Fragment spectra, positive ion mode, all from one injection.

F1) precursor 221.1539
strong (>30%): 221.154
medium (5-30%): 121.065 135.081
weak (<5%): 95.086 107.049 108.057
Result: C14H21O2+; most likely C14H20O2 as [M+H]+. No structure assigned. (p = 0.79). tR 9.8 min.
Assigned peaks: 95.086 = C7H11+; 107.049 = C7H7O+; 108.057 = C7H8O+•; 121.065 = C8H9O+; 135.081 = C9H11O+ loss of C5H10O; 221.154 = C14H21O2+ precursor
Structure candidates for C14H20O2 [M+H]+, most likely first: 14% (2,9-dimethyl-3,4,5,6-tetrahydro-1-benzoxocin-2-yl)methanol, Cc1ccc2c(c1)OC(C)(CO)CCCC2; 4% 4-(4-methoxyphenyl)-5-methylhexanal, COc1ccc(C(CCC=O)C(C)C)cc1; 82% not listed

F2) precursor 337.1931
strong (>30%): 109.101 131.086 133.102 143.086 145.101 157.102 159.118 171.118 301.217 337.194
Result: Neutral losses: HCl to 301.217. Low-mass fragments fit 109.101 C8H13+. No formula scored well. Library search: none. tR 9.8 min.

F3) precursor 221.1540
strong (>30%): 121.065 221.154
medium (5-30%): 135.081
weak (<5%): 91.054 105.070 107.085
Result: Best ion formula, uncertain: C14H21O2+. (p = 0.86). tR 9.8 min.
Assigned peaks: 91.054 = C7H7+; 105.070 = C8H9+; 107.085 = C8H11+; 121.065 = C8H9O+; 135.081 = C9H11O+ loss of C5H10O; 221.154 = C14H21O2+ precursor

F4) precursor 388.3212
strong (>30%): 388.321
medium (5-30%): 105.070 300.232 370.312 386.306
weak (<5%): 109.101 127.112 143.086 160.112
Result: Best ion formula, uncertain: C25H42NO2+. tR 9.8 min.

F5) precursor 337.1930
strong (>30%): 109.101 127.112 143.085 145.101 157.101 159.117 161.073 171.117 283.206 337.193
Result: Low-mass fragments fit 109.101 C8H13+. Formula candidates: C20H30ClO2+, score 0.11. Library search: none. tR 9.8 min.

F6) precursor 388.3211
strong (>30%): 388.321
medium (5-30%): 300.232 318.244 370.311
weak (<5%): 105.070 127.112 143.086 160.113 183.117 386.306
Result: Best ion formula, uncertain: C25H42NO2+. (p = 0.78). tR 9.8 min.
Assigned peaks: 105.070 = C8H9+; 300.232 = C20H30NO+ loss of C5H12O; 370.311 = C25H40NO+ loss of H2O; 388.321 = C25H42NO2+ precursor

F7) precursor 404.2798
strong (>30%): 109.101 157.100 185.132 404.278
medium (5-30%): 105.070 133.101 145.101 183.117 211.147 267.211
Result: C24H38NO4+; most likely C24H37NO4 as [M+H]+. No structure assigned. (p = 0.75). tR 9.9 min.
Assigned peaks: 105.070 = C8H9+; 109.101 = C8H13+; 267.211 = C20H27+; 404.278 = C24H38NO4+ precursor

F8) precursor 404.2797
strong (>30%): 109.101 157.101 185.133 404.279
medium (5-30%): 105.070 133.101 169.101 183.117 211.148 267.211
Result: C24H38NO4+; most likely C24H37NO4 as [M+H]+. No structure assigned. (p = 0.74). tR 9.9 min.
Assigned peaks: 105.070 = C8H9+; 109.101 = C8H13+; 267.211 = C20H27+; 404.279 = C24H38NO4+ precursor

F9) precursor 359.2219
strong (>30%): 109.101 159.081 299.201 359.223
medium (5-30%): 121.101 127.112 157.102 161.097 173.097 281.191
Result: Composition C22H31O4+; not identified further. (p = 1.00). tR 9.9 min.
Assigned peaks: 109.101 = C8H13+; 159.081 = C11H11O+; 173.097 = C12H13O+; 359.223 = C22H31O4+ precursor

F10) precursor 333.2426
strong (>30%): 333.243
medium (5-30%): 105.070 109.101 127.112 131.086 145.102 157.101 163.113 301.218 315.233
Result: Composition C21H33O3+; not identified further. This scan alone may not settle the call. (p = 0.97). tR 9.9 min.
Assigned peaks: 105.070 = C8H9+; 109.101 = C8H13+; 333.243 = C21H33O3+ precursor

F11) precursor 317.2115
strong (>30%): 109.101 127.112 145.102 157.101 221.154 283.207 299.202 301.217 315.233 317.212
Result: Neutral losses: H2O to 299.202. Low-mass fragments fit 109.101 C8H13+. No formula scored well. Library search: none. tR 9.9 min.

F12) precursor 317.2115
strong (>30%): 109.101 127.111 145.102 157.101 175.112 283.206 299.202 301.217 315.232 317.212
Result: Composition C20H29O3+; not identified further. (p = 1.00). tR 10.0 min.
Assigned peaks: 109.101 = C8H13+; 175.112 = C12H15O+; 317.212 = C20H29O3+ precursor

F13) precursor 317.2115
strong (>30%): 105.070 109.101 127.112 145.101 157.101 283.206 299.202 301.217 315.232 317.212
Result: Composition C20H29O3+; not identified further. (p = 1.00). tR 10.1 min.
Assigned peaks: 105.070 = C8H9+; 109.101 = C8H13+; 317.212 = C20H29O3+ precursor

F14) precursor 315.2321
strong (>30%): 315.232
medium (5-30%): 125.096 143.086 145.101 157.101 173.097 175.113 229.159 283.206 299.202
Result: Composition C21H31O2+; not identified further. (p = 0.99). tR 10.1 min.
Assigned peaks: 125.096 = C8H13O+; 173.097 = C12H13O+; 229.159 = C16H21O+ loss of C5H10O; 315.232 = C21H31O2+ precursor

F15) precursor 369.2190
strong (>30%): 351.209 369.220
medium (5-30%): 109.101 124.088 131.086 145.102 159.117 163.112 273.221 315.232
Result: Neutral losses: H2O to 351.209. Low-mass fragments fit 109.101 C8H13+. No formula scored well. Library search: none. tR 10.1 min.

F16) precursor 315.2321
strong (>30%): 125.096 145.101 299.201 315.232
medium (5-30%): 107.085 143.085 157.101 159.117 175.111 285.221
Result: Composition C21H31O2+; not identified further. This scan alone may not settle the call. (p = 0.93). tR 10.2 min.
Assigned peaks: 107.085 = C8H11+; 125.096 = C8H13O+; 175.111 = C12H15O+; 285.221 = C20H29O+ loss of CH2O; 299.201 = C20H27O2+ loss of CH4; 315.232 = C21H31O2+ precursor

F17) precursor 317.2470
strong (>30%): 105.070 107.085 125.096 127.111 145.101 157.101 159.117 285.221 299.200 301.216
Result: Composition C21H33O2+; not identified further. (p = 1.00). tR 10.3 min.
Assigned peaks: 105.070 = C8H9+; 107.085 = C8H11+; 125.096 = C8H13O+; 285.221 = C20H29O+ loss of CH4O; 301.216 = C20H29O2+ loss of CH4

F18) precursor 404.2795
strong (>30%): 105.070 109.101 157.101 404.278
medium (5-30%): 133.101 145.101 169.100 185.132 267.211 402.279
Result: C24H38NO4+; most likely C24H37NO4 as [M+H]+. No structure assigned. (p = 0.75). tR 10.4 min.
Assigned peaks: 105.070 = C8H9+; 109.101 = C8H13+; 267.211 = C20H27+; 404.278 = C24H38NO4+ precursor

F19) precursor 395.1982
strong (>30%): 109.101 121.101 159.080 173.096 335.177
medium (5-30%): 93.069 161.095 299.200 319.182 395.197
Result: Neutral losses: C2H4O2 to 335.177. Low-mass fragments fit 109.101 C8H13+, 93.069 C7H9+. Formula candidates: C21H32O5P+, score 0.13. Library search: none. tR 10.4 min.

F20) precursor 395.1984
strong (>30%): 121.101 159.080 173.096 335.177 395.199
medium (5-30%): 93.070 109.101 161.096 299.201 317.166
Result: Neutral losses: C2H4O2 to 335.177. Low-mass fragments fit 109.101 C8H13+, 93.070 C7H9+. No formula scored well. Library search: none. tR 10.5 min.

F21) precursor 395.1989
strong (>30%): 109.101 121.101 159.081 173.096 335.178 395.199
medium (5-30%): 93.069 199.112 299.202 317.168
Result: Neutral losses: C2H4O2 to 335.178. Low-mass fragments fit 109.101 C8H13+, 93.069 C7H9+. No formula scored well. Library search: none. tR 10.5 min.

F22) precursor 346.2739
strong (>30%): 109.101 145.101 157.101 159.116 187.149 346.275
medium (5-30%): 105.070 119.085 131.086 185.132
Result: C22H36NO2+; most likely C22H35NO2 as [M+H]+. No structure assigned. (p = 0.75). tR 10.6 min.
Assigned peaks: 105.070 = C8H9+; 109.101 = C8H13+; 119.085 = C9H11+; 346.275 = C22H36NO2+ precursor
Structure candidates for C22H35NO2 [M+H]+, most likely first: 13% Himbacine, CC1OC(=O)C2CC3CCCCC3C(C=CC3CCCC(C)N3C)C12; 6% C=C(C1C2CCCCC2CC2C(=O)OC(C)C21)C1CCCC(C)N1C; 81% not listed

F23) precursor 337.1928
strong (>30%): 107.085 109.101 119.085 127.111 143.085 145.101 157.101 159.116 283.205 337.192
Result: Low-mass fragments fit 119.085 C9H11+, 109.101 C8H13+, 107.085 C8H11+. Formula candidates: C20H30ClO2+, score 0.17. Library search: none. tR 10.6 min.

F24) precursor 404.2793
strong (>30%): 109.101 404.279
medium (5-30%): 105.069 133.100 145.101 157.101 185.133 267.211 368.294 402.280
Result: C24H38NO4+; most likely C24H37NO4 as [M+H]+. No structure assigned. (p = 0.75). tR 10.6 min.
Assigned peaks: 105.069 = C8H9+; 109.101 = C8H13+; 267.211 = C20H27+; 404.279 = C24H38NO4+ precursor

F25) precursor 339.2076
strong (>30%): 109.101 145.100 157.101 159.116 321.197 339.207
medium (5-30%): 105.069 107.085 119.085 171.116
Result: Neutral losses: H2O to 321.197. Low-mass fragments fit 119.085 C9H11+, 109.101 C8H13+, 107.085 C8H11+, 105.069 C8H9+. Formula candidates: C20H32ClO2+, score 0.48; C21H27N2O2+, score 0.13. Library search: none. tR 10.8 min.

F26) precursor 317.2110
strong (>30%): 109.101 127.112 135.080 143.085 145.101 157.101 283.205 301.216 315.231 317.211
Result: Composition C20H29O3+; not identified further. (p = 1.00). tR 10.8 min.
Assigned peaks: 109.101 = C8H13+; 135.080 = C9H11O+; 317.211 = C20H29O3+ precursor

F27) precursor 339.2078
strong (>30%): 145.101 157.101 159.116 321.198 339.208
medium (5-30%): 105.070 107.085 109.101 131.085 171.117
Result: Neutral losses: H2O to 321.198. Low-mass fragments fit 109.101 C8H13+, 107.085 C8H11+, 105.070 C8H9+. Formula candidates: C20H32ClO2+, score 0.49. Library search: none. tR 10.8 min.

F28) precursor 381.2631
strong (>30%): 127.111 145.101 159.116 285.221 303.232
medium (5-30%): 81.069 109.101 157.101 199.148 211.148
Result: C22H37O5+; most likely C22H36O5 as [M+H]+. No structure assigned. (p = 0.76). tR 10.9 min.
Assigned peaks: 81.069 = C6H9+; 109.101 = C8H13+; 285.221 = C20H29O+ loss of C2H8O4; 303.232 = C20H31O2+ loss of C2H6O3
Structure candidates for C22H36O5 [M+H]+, most likely first: 6% C=C1C(OC(C)=O)CC(C(C)CCC(O)C(C)(C)O)C(O)C2C(C)=CCC12 (in silico); 4% C=C1CCC(C(C)CCC(O)C(C)(C)O)C(OC(C)=O)C2C1C=CC2(C)O; 90% not listed

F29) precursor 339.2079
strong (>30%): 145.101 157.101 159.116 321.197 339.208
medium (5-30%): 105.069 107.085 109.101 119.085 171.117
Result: Neutral losses: H2O to 321.197. Low-mass fragments fit 119.085 C9H11+, 109.101 C8H13+, 107.085 C8H11+, 105.069 C8H9+. Formula candidates: C20H32ClO2+, score 0.49. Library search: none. tR 10.9 min.

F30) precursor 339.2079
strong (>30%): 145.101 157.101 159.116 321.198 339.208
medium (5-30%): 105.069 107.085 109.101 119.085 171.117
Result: Neutral losses: H2O to 321.198. Low-mass fragments fit 119.085 C9H11+, 109.101 C8H13+, 107.085 C8H11+, 105.069 C8H9+. Formula candidates: C20H32ClO2+, score 0.49. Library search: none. tR 10.9 min.

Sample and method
Species: Dictyota pinnatifida
Acquired on: impact II
Preparation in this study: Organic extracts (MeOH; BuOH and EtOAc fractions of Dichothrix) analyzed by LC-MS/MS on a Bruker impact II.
Title: Sea Urchin Feeding studies
Accession: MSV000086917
